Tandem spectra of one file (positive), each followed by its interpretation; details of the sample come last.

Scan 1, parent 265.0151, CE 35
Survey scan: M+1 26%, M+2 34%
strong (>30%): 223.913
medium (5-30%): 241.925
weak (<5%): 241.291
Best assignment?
Likely inorganic or metal-containing ion. A better scan would help confirm this. Confidence 0.78. It comes off at 558 s.

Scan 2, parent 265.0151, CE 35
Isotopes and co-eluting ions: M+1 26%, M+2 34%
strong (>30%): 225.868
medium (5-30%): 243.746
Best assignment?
Likely inorganic or metal-containing ion. Confidence 0.80. It comes off at 559 s.

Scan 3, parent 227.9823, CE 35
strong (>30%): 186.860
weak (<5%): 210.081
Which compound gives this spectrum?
Likely inorganic or metal-containing ion. A better scan would help confirm this. Confidence 0.78. It comes off at 535 s.

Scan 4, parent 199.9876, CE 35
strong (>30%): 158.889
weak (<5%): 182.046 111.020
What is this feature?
Likely inorganic or metal-containing ion. A better scan would help confirm this. Confidence 0.78. It comes off at 489 s.

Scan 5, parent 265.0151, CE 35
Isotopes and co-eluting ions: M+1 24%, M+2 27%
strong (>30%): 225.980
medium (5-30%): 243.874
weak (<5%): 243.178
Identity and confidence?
Likely inorganic or metal-containing ion. A better scan would help confirm this. Confidence 0.78. It comes off at 561 s.

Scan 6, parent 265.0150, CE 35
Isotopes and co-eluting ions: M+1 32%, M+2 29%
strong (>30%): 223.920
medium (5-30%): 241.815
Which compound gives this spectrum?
Likely inorganic or metal-containing ion. A better scan would help confirm this. Confidence 0.78. It comes off at 556 s.

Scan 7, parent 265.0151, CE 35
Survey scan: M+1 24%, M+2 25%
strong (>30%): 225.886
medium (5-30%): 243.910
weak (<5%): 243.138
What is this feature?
Likely inorganic or metal-containing ion. A better scan would help confirm this. Confidence 0.78. It comes off at 562 s.

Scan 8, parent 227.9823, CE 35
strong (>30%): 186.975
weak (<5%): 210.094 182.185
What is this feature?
Likely inorganic or metal-containing ion. A better scan would help confirm this. Confidence 0.78. It comes off at 465 s.

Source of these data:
Listed for the study as a whole: Petroselinum crispum, blank sample
Acquired on: LTQ-FT (Thermo Fisher Scientific)
Run details: organism: Petroselinum crispum; treatment: cultivation shelf grown; tissue: shoot
Project: LC-MS analysis of parsley
Repository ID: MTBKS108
